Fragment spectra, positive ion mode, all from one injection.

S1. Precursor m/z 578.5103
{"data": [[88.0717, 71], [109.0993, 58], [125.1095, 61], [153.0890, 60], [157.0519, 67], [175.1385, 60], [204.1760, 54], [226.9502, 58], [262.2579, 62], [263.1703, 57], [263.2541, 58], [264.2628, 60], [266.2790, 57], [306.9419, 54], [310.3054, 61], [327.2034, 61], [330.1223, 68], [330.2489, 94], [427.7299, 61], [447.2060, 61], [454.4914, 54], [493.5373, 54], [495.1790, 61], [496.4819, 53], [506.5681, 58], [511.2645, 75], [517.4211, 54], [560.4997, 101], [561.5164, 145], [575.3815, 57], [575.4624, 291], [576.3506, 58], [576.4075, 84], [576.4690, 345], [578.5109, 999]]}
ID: Tentative composition C34H69NNaO4+. Another ion of the same compound would help confirm this. Elutes at 12.1 min.

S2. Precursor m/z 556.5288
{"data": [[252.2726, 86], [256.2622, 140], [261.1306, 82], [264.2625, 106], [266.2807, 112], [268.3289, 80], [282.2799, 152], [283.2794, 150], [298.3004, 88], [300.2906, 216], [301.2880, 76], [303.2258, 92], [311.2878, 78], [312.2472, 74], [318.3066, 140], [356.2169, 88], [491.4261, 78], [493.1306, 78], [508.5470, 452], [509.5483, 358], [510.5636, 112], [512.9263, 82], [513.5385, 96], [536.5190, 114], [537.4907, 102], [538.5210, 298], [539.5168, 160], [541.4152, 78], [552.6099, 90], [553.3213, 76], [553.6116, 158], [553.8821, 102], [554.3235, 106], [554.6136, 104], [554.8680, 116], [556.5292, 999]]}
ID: Tentative composition C34H70NO4+. Elutes at 12.1 min.

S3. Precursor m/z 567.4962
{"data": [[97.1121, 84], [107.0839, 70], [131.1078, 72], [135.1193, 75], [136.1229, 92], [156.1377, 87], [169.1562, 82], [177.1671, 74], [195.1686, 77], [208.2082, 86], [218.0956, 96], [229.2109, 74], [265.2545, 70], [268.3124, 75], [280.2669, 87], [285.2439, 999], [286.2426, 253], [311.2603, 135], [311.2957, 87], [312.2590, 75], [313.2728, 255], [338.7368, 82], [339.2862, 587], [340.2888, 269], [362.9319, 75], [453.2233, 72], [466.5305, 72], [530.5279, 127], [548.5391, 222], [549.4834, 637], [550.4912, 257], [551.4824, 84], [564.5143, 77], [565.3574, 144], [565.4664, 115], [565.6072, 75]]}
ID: C35H67O5+; most likely C35H66O5 as [M+H]+. No structure assigned. Elutes at 12.3 min.
Peak formulas, by exact mass: 107.0839 C8H11+; 131.1078 C7H15O2+; 265.2545 C18H33O+; 285.2439 C17H33O3+; 311.2603 C19H35O3+; 311.2957 C20H39O2+; 313.2728 C19H37O3+; 339.2862 C21H39O3+; 549.4834 C35H65O4+ loss of H2O

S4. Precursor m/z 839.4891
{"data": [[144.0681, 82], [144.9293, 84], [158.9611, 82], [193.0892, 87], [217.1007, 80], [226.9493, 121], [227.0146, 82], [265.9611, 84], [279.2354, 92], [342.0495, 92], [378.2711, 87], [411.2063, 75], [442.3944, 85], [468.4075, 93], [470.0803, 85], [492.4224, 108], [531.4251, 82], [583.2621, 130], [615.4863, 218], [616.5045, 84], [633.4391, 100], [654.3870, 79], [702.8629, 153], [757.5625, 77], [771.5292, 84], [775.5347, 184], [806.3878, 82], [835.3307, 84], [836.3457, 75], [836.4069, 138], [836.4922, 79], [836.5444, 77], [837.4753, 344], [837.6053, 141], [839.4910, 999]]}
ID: Tentative composition C46H72NaO12+. This scan alone may not settle the call. Elutes at 12.2 min.

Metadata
Organism: Cyanobacteria
Acquired on: maXis
Study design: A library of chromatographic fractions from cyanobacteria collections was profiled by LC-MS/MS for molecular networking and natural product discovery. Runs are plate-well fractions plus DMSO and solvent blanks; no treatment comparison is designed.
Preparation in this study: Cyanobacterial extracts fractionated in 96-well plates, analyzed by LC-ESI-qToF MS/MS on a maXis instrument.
Sample: method: LC-ESI-qToF MS/MS, maXis
Data set: Cyanobacteria
MassIVE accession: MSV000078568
